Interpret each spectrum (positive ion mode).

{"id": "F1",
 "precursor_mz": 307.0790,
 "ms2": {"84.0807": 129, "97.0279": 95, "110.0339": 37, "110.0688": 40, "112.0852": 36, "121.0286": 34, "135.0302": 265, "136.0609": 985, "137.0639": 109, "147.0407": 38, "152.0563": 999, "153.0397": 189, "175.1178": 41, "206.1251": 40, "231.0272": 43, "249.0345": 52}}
Fragments with one fitting formula: 84.0807 C5H10N+. No formula scored well. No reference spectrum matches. Elutes at 3.3 min.

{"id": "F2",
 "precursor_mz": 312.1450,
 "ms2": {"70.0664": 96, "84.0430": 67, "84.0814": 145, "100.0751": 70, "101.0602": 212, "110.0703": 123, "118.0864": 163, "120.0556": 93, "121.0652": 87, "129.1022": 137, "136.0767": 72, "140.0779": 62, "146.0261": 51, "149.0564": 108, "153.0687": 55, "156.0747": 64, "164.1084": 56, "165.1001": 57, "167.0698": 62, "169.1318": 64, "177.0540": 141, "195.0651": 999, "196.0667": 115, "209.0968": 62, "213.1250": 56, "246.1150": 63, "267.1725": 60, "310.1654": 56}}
Ion formula probably C15H22NO6+. Elutes at 3.5 min.
Annotated peaks: 84.0430 C4H6NO+ | 84.0814 C5H10N+ | 100.0751 C5H10NO+ | 101.0602 C5H9O2+ | 118.0864 C5H12NO2+ | 121.0652 C8H9O+ | 153.0687 C12H9+ | 167.0698 C9H11O3+ | 177.0540 C10H9O3+ | 195.0651 C10H11O4+

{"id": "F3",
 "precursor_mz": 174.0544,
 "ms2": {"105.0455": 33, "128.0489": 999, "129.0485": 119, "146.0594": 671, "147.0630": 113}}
Tentatively 2-quinolinecarboxylic acid, O=C(O)c1ccc2ccccc2n1 (C10H7NO2, [M+H]+). Elutes at 3.5 min.
Chance of each structure for C10H7NO2 [M+H]+: 2-quinolinecarboxylic acid, O=C(O)c1ccc2ccccc2n1 0.64 | something else 0.36
Annotated peaks: 128.0489 C9H6N+ | 146.0594 C9H8NO+

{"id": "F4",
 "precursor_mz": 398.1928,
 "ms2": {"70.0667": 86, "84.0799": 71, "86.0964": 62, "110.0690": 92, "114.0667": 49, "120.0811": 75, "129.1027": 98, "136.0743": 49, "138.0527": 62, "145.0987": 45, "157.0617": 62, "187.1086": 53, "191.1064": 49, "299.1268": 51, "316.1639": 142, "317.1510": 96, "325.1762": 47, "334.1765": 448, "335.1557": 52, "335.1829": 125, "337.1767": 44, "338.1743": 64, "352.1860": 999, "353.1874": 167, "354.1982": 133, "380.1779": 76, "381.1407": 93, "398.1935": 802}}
Losses from the precursor: CH2O2 to 352.1860, CH2O2 + H2O to 334.1765. Fragments with one fitting formula: 129.1027 C6H13N2O+, 120.0811 C8H10N+, 86.0964 C5H12N+, 84.0799 C5H10N+. No formula scored well. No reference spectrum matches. Elutes at 3.8 min.

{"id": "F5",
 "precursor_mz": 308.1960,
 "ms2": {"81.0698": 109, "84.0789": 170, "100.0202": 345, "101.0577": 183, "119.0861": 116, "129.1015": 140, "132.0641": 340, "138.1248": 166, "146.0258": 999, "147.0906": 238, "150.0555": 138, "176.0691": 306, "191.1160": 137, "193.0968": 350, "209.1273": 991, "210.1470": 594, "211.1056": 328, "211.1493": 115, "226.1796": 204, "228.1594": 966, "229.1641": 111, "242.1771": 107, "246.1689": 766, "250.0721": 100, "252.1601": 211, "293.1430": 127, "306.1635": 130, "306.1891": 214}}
Fragments with one fitting formula: 147.0906 C9H11N2+, 132.0641 C5H10NO3+, 81.0698 C6H9+. No formula scored well. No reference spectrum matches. Elutes at 3.8 min.

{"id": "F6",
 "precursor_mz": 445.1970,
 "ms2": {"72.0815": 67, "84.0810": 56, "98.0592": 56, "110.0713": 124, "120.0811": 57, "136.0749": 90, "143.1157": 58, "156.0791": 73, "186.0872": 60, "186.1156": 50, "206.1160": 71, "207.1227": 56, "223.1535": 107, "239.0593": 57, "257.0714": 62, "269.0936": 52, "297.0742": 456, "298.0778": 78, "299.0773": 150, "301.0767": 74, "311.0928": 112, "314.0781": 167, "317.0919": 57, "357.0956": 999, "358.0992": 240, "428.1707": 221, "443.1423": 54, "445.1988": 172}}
Losses from the precursor: NH3 to 428.1707. Fragments with one fitting formula: 120.0811 C8H10N+, 84.0810 C5H10N+. No formula scored well. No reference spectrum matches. Elutes at 4.1 min.

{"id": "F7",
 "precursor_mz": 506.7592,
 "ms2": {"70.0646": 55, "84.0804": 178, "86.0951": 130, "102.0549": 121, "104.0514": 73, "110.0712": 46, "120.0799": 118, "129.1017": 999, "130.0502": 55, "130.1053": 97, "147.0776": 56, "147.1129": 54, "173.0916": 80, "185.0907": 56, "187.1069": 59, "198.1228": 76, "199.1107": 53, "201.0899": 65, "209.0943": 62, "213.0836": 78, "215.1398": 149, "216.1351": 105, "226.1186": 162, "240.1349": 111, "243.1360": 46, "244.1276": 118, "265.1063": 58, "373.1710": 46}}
Fragments with one fitting formula: 130.0502 C5H8NO3+, 120.0799 C8H10N+, 102.0549 C4H8NO2+, 86.0951 C5H12N+, 84.0804 C5H10N+, 70.0646 C4H8N+. No formula scored well. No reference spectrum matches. Elutes at 4.2 min.

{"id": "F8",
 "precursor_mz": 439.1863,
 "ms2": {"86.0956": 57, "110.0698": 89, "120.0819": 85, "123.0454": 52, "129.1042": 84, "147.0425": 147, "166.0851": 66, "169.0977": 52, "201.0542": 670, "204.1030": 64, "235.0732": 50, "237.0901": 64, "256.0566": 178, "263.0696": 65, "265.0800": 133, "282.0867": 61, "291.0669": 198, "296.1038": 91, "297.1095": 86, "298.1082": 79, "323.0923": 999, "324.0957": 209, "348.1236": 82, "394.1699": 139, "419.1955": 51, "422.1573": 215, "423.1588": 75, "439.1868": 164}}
Ion C24H27N2O6+, likely [M+H]+ of C24H26N2O6; structure open. Elutes at 4.3 min.
Annotated peaks: 86.0956 C5H12N+ | 147.0425 C9H7O2+ | 166.0851 C9H12NO2+ | 201.0542 C12H9O3+ | 235.0732 C16H11O2+ | 237.0901 C16H13O2+ | 263.0696 C17H11O3+ | 265.0800 C12H13N2O5+ | 297.1095 C18H17O4+ | 323.0923 C22H13NO2+• | 422.1573 C24H24NO6+ | 439.1868 C24H27N2O6+ (precursor)

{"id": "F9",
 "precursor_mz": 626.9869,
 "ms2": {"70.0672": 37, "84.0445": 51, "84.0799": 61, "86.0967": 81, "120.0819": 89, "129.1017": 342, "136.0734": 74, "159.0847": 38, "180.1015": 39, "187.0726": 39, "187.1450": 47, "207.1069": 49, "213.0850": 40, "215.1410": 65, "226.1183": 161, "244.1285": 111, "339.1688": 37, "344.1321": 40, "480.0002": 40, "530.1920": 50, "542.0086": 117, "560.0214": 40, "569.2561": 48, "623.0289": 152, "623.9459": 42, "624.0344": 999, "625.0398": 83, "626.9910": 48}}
Fragments with one fitting formula: 86.0967 C5H12N+, 84.0799 C5H10N+, 84.0445 C4H6NO+. No formula scored well. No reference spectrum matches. Elutes at 4.4 min.

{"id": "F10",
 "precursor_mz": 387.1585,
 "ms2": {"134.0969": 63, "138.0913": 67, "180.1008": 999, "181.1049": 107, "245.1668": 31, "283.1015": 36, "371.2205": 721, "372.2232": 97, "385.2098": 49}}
Fragments with one fitting formula: 138.0913 C8H12NO+, 134.0969 C9H12N+. No formula scored well. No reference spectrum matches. Elutes at 4.5 min.

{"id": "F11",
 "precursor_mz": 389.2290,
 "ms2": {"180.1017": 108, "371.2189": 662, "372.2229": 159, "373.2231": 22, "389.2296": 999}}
Likely Arbaprostil, CCCCCC(C)(O)C=CC1C(O)CC(=O)C1CC=CCCCC(=O)O (C21H34O5, [M+Na]+). Likely class: Fatty Acyls. Elutes at 4.6 min.
Chance of each structure for C21H34O5 [M+Na]+: Arbaprostil, CCCCCC(C)(O)C=CC1C(O)CC(=O)C1CC=CCCCC(=O)O 0.75 | something else 0.25
Annotated peaks: 371.2189 C21H32NaO4+ | 389.2296 C21H34NaO5+ (precursor)

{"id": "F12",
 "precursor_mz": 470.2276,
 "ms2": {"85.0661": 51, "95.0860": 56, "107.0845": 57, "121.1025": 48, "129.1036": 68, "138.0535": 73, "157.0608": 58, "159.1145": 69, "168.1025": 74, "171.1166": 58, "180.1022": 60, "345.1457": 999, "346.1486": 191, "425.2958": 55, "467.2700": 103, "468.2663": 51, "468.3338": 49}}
Fragments with one fitting formula: 171.1166 C13H15+, 107.0845 C8H11+, 95.0860 C7H11+. No formula scored well. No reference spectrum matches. Elutes at 5.1 min.

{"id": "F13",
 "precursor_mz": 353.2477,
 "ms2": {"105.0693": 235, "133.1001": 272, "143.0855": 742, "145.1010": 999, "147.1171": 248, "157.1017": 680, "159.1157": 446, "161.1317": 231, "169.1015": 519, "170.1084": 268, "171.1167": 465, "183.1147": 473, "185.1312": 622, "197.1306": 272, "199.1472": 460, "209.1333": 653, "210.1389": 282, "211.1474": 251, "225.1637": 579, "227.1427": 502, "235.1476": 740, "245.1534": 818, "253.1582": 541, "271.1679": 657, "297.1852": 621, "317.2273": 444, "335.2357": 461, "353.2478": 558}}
The ion is C24H33O2+. A better scan would help confirm this. Elutes at 5.6 min.
Annotated peaks: 105.0693 C8H9+ | 133.1001 C10H13+ | 143.0855 C11H11+ | 145.1010 C11H13+ | 147.1171 C11H15+ | 159.1157 C12H15+ | 161.1317 C12H17+ | 169.1015 C13H13+ | 170.1084 C13H14+• | 171.1167 C13H15+ | 185.1312 C14H17+ | 197.1306 C15H17+ | 199.1472 C15H19+ | 211.1474 C16H19+ | 225.1637 C17H21+ | 227.1427 C16H19O+ | 235.1476 C18H19+ | 245.1534 C16H21O2+ | 253.1582 C18H21O+ | 271.1679 C18H23O2+ | 297.1852 C20H25O2+ | 335.2357 C24H31O+ | 353.2478 C24H33O2+ (precursor)

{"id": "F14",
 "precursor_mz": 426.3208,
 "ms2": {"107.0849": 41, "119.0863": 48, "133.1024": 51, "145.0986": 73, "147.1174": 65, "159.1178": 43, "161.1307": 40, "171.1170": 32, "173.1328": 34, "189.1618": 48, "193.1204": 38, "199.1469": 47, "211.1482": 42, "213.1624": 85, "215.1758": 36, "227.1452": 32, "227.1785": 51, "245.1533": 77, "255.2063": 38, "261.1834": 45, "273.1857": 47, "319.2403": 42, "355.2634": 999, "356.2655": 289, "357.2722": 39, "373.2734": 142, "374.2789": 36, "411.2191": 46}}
Tentatively cholic acid, CC(CCC(=O)O)C1CCC2C3C(O)CC4CC(O)CCC4(C)C3CC(O)C12C or a related isomer (C24H40O5, [M+NH4]+). A better scan would help confirm this. Elutes at 5.9 min.
Chance of each structure for C24H40O5 [M+NH4]+: 1beta,3alpha,7alpha-Trihydroxy-5beta-cholan-24-oic Acid, CC(CCC(=O)O)C1CCC2C3C(O)CC4CC(O)CC(O)C4(C)C3CCC12C 0.08 | 3a,7a,14a-(OH)3-5b-cholanic acid, CC(CCC(=O)O)C1CCC2(O)C3C(O)CC4CC(O)CCC4(C)C3CCC12C 0.05 | avicholic acid, CC(CCC(=O)O)C1C(O)CC2C3C(O)CC4CC(O)CCC4(C)C3CCC21C 0.03 | CC(CCC(=O)O)C1CC(O)C2C3CCC4CC(O)CCC4(C)C3C(O)CC12C 0.03 | cholic acid, CC(CCC(=O)O)C1CCC2C3C(O)CC4CC(O)CCC4(C)C3CC(O)C12C 0.03 | something else 0.78
Annotated peaks: 107.0849 C8H11+ | 189.1618 C14H21+ | 199.1469 C15H19+ | 211.1482 C16H19+ | 213.1624 C16H21+ | 227.1785 C17H23+ | 355.2634 C24H35O2+ | 373.2734 C24H37O3+

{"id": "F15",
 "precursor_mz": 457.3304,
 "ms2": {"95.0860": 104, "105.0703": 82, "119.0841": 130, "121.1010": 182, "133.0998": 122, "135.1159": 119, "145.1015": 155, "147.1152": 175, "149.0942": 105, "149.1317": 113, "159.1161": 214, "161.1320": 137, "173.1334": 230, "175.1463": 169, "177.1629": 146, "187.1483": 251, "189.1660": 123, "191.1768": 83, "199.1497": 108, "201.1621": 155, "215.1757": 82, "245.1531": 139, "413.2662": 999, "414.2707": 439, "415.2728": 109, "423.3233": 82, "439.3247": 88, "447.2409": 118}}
Ion formula probably C29H45O4+. Elutes at 6.4 min.
Annotated peaks: 95.0860 C7H11+ | 105.0703 C8H9+ | 119.0841 C9H11+ | 121.1010 C9H13+ | 133.0998 C10H13+ | 135.1159 C10H15+ | 145.1015 C11H13+ | 147.1152 C11H15+ | 149.1317 C11H17+ | 159.1161 C12H15+ | 161.1320 C12H17+ | 175.1463 C13H19+ | 177.1629 C13H21+ | 187.1483 C14H19+ | 201.1621 C15H21+ | 245.1531 C16H21O2+ | 413.2662 C26H37O4+

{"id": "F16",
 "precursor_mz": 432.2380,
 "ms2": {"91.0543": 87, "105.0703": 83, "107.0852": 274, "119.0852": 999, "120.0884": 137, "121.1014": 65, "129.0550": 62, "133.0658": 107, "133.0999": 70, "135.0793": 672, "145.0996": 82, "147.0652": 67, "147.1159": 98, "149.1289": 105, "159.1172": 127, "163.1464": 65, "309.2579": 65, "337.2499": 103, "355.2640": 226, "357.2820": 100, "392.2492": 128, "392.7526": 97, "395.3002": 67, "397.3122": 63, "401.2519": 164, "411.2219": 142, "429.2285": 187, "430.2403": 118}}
Ion formula probably C24H34NO6+. Elutes at 6.5 min.
Annotated peaks: 91.0543 C7H7+ | 105.0703 C8H9+ | 107.0852 C8H11+ | 119.0852 C9H11+ | 121.1014 C9H13+ | 129.0550 C6H9O3+ | 133.0999 C10H13+ | 135.0793 C9H11O+ | 145.0996 C11H13+ | 147.0652 C6H11O4+ | 147.1159 C11H15+

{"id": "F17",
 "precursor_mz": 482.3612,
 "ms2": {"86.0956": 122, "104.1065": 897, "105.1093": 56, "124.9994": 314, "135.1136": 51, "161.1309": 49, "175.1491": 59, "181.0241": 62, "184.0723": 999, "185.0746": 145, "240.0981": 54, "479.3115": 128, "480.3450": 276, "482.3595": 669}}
Probably LPC O-16:0, C24H52NO6P, as [M+H]+. Elutes at 7.3 min.
Annotated peaks: 86.0956 C5H12N+ | 104.1065 C5H14NO+ | 124.9994 C2H6O4P+ | 161.1309 C12H17+ | 181.0241 C5H10O5P+ | 184.0723 C5H15NO4P+ | 240.0981 C8H19NO5P+ | 482.3595 C24H53NO6P+ (precursor)

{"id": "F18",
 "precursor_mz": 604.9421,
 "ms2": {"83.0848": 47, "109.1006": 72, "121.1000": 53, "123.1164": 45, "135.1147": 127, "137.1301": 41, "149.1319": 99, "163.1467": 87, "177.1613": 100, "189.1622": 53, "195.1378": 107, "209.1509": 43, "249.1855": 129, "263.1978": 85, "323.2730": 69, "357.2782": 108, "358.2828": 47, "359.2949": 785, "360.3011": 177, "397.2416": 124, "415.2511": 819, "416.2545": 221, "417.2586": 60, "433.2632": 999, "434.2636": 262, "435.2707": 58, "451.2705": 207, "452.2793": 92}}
Fragments with one fitting formula: 163.1467 C12H19+, 149.1319 C11H17+, 121.1000 C9H13+, 109.1006 C8H13+. No formula scored well. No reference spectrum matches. Elutes at 7.5 min.

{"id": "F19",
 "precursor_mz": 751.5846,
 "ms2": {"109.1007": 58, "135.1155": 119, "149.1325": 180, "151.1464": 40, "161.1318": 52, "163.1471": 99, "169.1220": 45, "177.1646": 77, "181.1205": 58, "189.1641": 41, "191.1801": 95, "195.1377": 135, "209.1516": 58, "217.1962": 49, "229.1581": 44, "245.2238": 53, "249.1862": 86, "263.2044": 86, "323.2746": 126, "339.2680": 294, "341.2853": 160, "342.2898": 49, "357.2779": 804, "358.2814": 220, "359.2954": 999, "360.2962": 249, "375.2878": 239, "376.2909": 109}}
Fragments with one fitting formula: 163.1471 C12H19+, 161.1318 C12H17+, 149.1325 C11H17+, 135.1155 C10H15+, 109.1007 C8H13+. No formula scored well. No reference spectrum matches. Elutes at 7.7 min.

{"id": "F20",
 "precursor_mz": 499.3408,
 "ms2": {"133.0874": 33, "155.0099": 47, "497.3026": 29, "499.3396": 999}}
Ion formula probably C29H48NaO5+. A better scan would help confirm this. Elutes at 8.5 min.

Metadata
Source: Rattus norvegicus
MS platform: impact
Study design: Untargeted LC-MS/MS metabolomics of rat cecal contents arranged in a 96-deep-well plate, with blank wells interleaved between samples.
Run details: method: C18 reversed-phase UHPLC, positive mode, Bruker maXis Impact; material: cecal content
